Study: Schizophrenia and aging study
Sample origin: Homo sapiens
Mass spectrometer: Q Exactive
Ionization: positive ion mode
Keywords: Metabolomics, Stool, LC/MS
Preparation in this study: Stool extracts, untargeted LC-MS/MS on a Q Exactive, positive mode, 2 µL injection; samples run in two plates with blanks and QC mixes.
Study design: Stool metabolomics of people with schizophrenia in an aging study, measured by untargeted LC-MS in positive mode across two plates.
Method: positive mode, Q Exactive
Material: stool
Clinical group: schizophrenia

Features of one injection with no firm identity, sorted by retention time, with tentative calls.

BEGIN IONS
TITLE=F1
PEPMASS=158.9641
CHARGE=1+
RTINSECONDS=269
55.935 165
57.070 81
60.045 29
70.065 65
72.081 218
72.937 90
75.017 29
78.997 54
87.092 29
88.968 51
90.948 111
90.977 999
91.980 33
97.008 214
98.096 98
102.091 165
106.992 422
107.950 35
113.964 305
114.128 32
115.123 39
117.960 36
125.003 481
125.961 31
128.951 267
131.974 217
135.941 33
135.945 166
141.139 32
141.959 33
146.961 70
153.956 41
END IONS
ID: Reads as inorganic or metal-containing ion. This scan alone may not settle the call. Estimated probability 0.78.

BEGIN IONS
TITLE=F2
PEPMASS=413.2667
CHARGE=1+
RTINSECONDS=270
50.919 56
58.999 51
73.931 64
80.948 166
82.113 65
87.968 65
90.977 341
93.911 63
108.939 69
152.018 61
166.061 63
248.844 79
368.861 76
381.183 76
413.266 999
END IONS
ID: Tentative composition C24H38NaO4+. This scan alone may not settle the call.

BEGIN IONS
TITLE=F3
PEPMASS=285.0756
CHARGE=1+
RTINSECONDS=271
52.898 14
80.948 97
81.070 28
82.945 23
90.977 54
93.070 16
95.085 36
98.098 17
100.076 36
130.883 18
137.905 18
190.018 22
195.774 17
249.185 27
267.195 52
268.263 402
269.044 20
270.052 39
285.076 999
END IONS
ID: Tentative composition C16H13O5+. The call may need more than this one scan.

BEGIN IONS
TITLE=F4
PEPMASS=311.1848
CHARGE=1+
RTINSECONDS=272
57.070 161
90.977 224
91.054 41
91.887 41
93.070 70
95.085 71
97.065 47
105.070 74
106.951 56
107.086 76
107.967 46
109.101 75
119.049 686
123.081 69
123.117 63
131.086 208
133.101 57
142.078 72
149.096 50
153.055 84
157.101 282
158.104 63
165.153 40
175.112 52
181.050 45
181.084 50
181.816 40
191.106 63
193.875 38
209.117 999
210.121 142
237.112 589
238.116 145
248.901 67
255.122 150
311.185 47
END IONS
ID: C17H27O5+; most likely C17H26O5 as [M+H]+. No structure assigned. This scan alone may not settle the call. Estimated probability 0.82.
Assigned peaks: 57.070 C4H9+; 91.054 C7H7+; 93.070 C7H9+; 95.085 C7H11+; 97.065 C6H9O+; 105.070 C8H9+; 107.086 C8H11+; 109.101 C8H13+; 119.049 C8H7O+ (C9H20O4 lost); 123.081 C8H11O+ (C9H16O4 lost); 123.117 C9H15+ (C8H12O5 lost); 131.086 C10H11+ (C7H16O5 lost); 133.101 C10H13+ (C7H14O5 lost); 149.096 C10H13O+ (C7H14O4 lost); 153.055 C8H9O3+ (C9H18O2 lost); 157.101 C12H13+ (C5H14O5 lost); 175.112 C12H15O+ (C5H12O4 lost); 181.050 C9H9O4+ (C8H18O lost); 191.106 C12H15O2+ (C5H12O3 lost); 209.117 C12H17O3+ (C5H10O2 lost); 237.112 C13H17O4+ (C4H10O lost); 255.122 C13H19O5+ (C4H8 lost); 311.185 C17H27O5+ (precursor)

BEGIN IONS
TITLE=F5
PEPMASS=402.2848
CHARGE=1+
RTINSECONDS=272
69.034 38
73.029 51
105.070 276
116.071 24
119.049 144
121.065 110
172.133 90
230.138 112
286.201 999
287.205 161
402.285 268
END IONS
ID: Tentative composition C21H40NO6+. Estimated probability 0.54.
Candidates for C21H39NO6 [M+H]+, with the chance of each: butyl 3-[bis(3-butoxy-3-oxopropyl)amino]propanoate, CCCCOC(=O)CCN(CCC(=O)OCCCC)CCC(=O)OCCCC 0.41; CC(C)COC(=O)CCN(CCC(=O)OCC(C)C)CCC(=O)OCC(C)C 0.04; other 0.55
Assigned peaks: 73.029 C3H5O2+; 105.070 C8H9+; 119.049 C8H7O+; 121.065 C8H9O+; 172.133 C9H18NO2+; 230.138 C11H20NO4+ (C10H20O2 lost); 286.201 C15H28NO4+ (C6H12O2 lost); 402.285 C21H40NO6+ (precursor)

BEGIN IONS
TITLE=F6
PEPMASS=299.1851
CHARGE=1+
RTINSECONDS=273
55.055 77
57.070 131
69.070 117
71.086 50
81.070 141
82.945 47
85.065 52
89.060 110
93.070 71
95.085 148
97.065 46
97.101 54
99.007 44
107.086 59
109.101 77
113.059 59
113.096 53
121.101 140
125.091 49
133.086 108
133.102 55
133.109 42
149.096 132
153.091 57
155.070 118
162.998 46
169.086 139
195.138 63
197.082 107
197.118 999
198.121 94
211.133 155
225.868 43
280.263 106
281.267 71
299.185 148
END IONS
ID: C16H27O5+; most likely C16H26O5 as [M+H]+. No structure assigned. Estimated probability 0.78.
Assigned peaks: 55.055 C4H7+; 57.070 C4H9+; 69.070 C5H9+; 71.086 C5H11+; 81.070 C6H9+; 85.065 C5H9O+; 89.060 C4H9O2+; 93.070 C7H9+; 95.085 C7H11+; 97.065 C6H9O+; 97.101 C7H13+; 99.007 C4H3O3+; 107.086 C8H11+ (C8H16O5 lost); 109.101 C8H13+ (C8H14O5 lost); 113.059 C6H9O2+ (C10H18O3 lost); 113.096 C7H13O+ (C9H14O4 lost); 121.101 C9H13+ (C7H14O5 lost); 133.086 C6H13O3+ (C10H14O2 lost); 133.102 C10H13+ (C6H14O5 lost); 149.096 C10H13O+ (C6H14O4 lost); 153.091 C9H13O2+ (C7H14O3 lost); 155.070 C8H11O3+ (C8H16O2 lost); 169.086 C9H13O3+ (C7H14O2 lost); 195.138 C12H19O2+ (C4H8O3 lost); 197.082 C10H13O4+ (C6H14O lost); 197.118 C11H17O3+ (C5H10O2 lost); 211.133 C12H19O3+ (C4H8O2 lost); 299.185 C16H27O5+ (precursor)

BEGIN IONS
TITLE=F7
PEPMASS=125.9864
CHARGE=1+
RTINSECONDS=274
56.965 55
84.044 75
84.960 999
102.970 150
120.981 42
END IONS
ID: Likely calcium adduct ion: CaC3H4NO2+. Estimated probability 0.65.

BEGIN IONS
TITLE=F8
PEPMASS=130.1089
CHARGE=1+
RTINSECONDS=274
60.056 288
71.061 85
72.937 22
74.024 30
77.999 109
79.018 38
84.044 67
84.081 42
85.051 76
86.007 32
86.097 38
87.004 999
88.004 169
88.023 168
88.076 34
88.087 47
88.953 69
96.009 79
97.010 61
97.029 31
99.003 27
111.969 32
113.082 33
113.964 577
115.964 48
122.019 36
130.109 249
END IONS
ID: C4H12N5+; most likely C4H11N5 as [M+H]+. No structure assigned. Much of the strong signal is not assigned to this ion.

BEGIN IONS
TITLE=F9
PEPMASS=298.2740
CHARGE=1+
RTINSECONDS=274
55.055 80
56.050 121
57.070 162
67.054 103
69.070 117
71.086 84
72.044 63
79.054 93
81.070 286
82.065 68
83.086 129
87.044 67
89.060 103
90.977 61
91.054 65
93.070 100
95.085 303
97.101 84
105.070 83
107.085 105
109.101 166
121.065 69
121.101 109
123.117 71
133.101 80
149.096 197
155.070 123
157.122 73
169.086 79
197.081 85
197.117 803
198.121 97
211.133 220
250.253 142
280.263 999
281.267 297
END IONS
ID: Tentative composition C18H36NO2+. Estimated probability 0.88.
Assigned peaks: 55.055 C4H7+; 56.050 C3H6N+; 57.070 C4H9+; 67.054 C5H7+; 69.070 C5H9+; 71.086 C5H11+; 72.044 C3H6NO+; 79.054 C6H7+; 81.070 C6H9+; 82.065 C5H8N+; 83.086 C6H11+; 87.044 C4H7O2+; 91.054 C7H7+; 93.070 C7H9+; 95.085 C7H11+; 97.101 C7H13+; 105.070 C8H9+ (C10H27NO2 lost); 107.085 C8H11+ (C10H25NO2 lost); 109.101 C8H13+ (C10H23NO2 lost); 121.065 C8H9O+ (C10H27NO lost); 121.101 C9H13+ (C9H23NO2 lost); 123.117 C9H15+ (C9H21NO2 lost); 133.101 C10H13+ (C8H23NO2 lost); 149.096 C10H13O+ (C8H23NO lost); 157.122 C9H17O2+ (C9H19N lost); 250.253 C17H32N+ (CH4O2 lost); 280.263 C18H34NO+ (H2O lost)

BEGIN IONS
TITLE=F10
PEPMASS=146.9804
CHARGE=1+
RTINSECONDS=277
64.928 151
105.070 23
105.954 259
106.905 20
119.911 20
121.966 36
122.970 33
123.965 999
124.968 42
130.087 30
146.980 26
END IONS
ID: Reads as inorganic or metal-containing ion. Estimated probability 0.80.

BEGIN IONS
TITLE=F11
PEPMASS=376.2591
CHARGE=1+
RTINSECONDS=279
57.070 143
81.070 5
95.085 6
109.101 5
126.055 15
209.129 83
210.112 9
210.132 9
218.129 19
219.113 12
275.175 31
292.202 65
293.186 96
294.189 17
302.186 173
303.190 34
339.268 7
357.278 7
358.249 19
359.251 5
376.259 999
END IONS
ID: [M+H]+ of C21H33N3O3, probably CC(C)(C)C(=O)Nc1cc(NC(=O)C(C)(C)C)cc(NC(=O)C(C)(C)C)c1. Estimated probability 0.75.
Candidates for C21H33N3O3 [M+H]+, with the chance of each: CC(C)(C)C(=O)Nc1cc(NC(=O)C(C)(C)C)cc(NC(=O)C(C)(C)C)c1 0.75; other 0.25
Assigned peaks: 57.070 C4H9+ (piece *C(C)(C)C); 126.055 C6H8NO2+; 209.129 C11H17N2O2+ (C10H17NO lost); 210.112 C11H16NO3+ (C10H18N2 lost); 218.129 C12H16N3O+ (C9H18O2 lost); 219.113 C12H15N2O2+ (C9H19NO lost); 275.175 C16H23N2O2+ (piece *c1cc(NC(=O)C(C)(C)C)cc(NC(=O)C(C)(C)C)c1); 292.202 C16H26N3O2+ (piece *Nc1cc(NC(=O)C(C)(C)C)cc(NC(=O)C(C)(C)C)c1); 293.186 C16H25N2O3+ (C5H9N lost); 302.186 C17H24N3O2+ (C4H10O lost); 358.249 C21H32N3O2+ (H2O lost); 376.259 C21H34N3O3+ (precursor)

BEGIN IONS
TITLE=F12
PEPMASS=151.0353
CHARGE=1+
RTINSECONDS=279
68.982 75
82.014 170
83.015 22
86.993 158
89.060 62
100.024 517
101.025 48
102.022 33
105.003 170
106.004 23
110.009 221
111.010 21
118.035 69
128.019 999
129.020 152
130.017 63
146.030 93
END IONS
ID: Likely magnesium adduct ion: MgC5H7N2O2+. Estimated probability 0.79.

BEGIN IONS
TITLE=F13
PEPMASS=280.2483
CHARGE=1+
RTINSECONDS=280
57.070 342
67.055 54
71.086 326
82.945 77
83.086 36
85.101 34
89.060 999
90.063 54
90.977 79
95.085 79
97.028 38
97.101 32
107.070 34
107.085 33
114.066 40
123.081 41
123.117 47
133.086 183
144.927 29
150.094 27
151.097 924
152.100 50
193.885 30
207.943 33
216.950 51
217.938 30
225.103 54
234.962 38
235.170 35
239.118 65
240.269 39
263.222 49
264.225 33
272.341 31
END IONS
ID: [M+NH4]+ of C14H30O4; best candidate, uncertain: 2-[2-(2-octoxyethoxy)ethoxy]ethanol, CCCCCCCCOCCOCCOCCO. Class: Organooxygen compounds. Estimated probability 0.56.
Candidates for C14H30O4 [M+NH4]+, with the chance of each: 2-[2-(2-octoxyethoxy)ethoxy]ethanol, CCCCCCCCOCCOCCOCCO 0.56; 2-[2-[2-(2-ethylhexoxy)ethoxy]ethoxy]ethanol, CCCCC(CC)COCCOCCOCCO 0.03; other 0.41
Assigned peaks: 57.070 C4H9+; 67.055 C5H7+; 71.086 C5H11+; 95.085 C7H11+ (C7H23NO4 lost); 123.081 C8H11O+ (C6H23NO3 lost); 123.117 C9H15+ (C5H19NO4 lost); 151.097 C6H15O4+ (C8H19N lost); 263.222 C14H31O4+ (NH3 lost)

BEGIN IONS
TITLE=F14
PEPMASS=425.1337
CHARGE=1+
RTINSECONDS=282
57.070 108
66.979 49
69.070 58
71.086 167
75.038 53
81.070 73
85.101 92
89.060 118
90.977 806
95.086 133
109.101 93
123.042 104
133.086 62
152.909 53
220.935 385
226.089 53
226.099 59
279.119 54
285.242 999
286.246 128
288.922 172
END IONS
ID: Low-mass fragments fit 133.086 C6H13O3+, 109.101 C8H13+, 95.086 C7H11+, 89.060 C4H9O2+, 85.101 C6H13+, 81.070 C6H9+, 71.086 C5H11+, 69.070 C5H9+, 57.070 C4H9+.

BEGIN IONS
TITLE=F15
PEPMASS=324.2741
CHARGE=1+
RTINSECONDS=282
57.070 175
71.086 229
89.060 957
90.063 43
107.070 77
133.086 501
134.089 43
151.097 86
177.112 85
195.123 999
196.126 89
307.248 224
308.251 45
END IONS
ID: [M+NH4]+ of C16H34O5; best candidate, uncertain: CCCCCCCCOCCOCCOCCOCCO. Class: Organooxygen compounds. Estimated probability 0.64.
Candidates for C16H34O5 [M+NH4]+, with the chance of each: CCCCCCCCOCCOCCOCCOCCO 0.64; other 0.36
Assigned peaks: 57.070 C4H9+; 71.086 C5H11+; 89.060 C4H9O2+; 107.070 C4H11O3+; 133.086 C6H13O3+ (C10H25NO2 lost); 151.097 C6H15O4+ (C10H23NO lost); 177.112 C8H17O4+ (C8H21NO lost); 195.123 C8H19O5+ (C8H19N lost); 307.248 C16H35O5+ (NH3 lost)

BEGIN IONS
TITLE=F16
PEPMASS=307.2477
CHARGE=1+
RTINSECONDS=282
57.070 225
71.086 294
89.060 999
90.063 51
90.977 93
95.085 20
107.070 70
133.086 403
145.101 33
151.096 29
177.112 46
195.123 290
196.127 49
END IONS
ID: [M+H]+ of C16H34O5, probably CCCCCCCCOCCOCCOCCOCCO. Class: Organooxygen compounds. Estimated probability 0.82.
Candidates for C16H34O5 [M+H]+, with the chance of each: CCCCCCCCOCCOCCOCCOCCO 0.82; other 0.18
Assigned peaks: 57.070 C4H9+ (piece *CCCC); 71.086 C5H11+ (piece *CCCCC); 89.060 C4H9O2+ (piece *CCOCCO); 107.070 C4H11O3+ (piece *OCCOCCO); 133.086 C6H13O3+ (piece *CCOCCOCCO); 177.112 C8H17O4+ (piece *CCOCCOCCOCCO); 195.123 C8H19O5+ (piece *OCCOCCOCCOCCO)
